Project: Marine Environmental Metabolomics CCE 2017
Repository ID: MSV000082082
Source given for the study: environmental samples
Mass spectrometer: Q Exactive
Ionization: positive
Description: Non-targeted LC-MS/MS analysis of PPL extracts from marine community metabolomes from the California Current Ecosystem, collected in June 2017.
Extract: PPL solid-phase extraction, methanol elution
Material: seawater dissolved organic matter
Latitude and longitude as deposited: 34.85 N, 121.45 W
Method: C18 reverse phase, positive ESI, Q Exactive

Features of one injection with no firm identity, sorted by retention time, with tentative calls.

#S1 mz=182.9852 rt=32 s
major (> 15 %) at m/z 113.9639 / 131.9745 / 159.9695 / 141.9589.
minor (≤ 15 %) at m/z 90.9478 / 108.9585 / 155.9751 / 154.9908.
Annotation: Likely inorganic or metal-containing ion.

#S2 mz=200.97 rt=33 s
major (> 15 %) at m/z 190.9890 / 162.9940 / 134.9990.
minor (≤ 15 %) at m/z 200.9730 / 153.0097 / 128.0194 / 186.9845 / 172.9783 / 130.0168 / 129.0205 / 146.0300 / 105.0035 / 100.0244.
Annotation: Likely inorganic or metal-containing ion. This scan alone may not settle the call.

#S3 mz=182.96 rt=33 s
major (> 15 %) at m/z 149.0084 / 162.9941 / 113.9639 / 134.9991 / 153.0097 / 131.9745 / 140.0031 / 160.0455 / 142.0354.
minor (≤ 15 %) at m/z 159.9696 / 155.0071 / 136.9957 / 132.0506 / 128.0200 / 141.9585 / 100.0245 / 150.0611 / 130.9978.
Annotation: Likely inorganic or metal-containing ion. This scan alone may not settle the call.

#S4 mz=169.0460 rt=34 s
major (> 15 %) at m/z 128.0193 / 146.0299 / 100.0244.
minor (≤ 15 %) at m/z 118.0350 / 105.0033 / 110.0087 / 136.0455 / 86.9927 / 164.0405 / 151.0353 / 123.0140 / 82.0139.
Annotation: Reads as magnesium adduct ion (MgC5H9N2O3+).

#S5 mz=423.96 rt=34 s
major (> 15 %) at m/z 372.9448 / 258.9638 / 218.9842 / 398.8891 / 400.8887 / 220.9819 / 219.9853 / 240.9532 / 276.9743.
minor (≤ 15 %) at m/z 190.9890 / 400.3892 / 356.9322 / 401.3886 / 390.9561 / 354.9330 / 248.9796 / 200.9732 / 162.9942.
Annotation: Likely inorganic or metal-containing ion.

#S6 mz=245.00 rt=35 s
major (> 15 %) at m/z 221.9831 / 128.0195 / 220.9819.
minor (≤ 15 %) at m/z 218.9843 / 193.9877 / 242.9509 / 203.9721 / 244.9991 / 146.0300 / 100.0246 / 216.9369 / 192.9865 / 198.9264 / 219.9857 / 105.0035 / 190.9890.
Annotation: Likely inorganic or metal-containing ion.

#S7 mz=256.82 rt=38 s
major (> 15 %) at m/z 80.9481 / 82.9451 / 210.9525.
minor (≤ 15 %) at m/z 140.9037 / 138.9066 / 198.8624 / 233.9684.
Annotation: Likely inorganic or metal-containing ion.

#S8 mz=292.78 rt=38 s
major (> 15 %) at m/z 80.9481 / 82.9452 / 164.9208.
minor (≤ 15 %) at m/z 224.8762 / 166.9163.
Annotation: Likely inorganic or metal-containing ion.
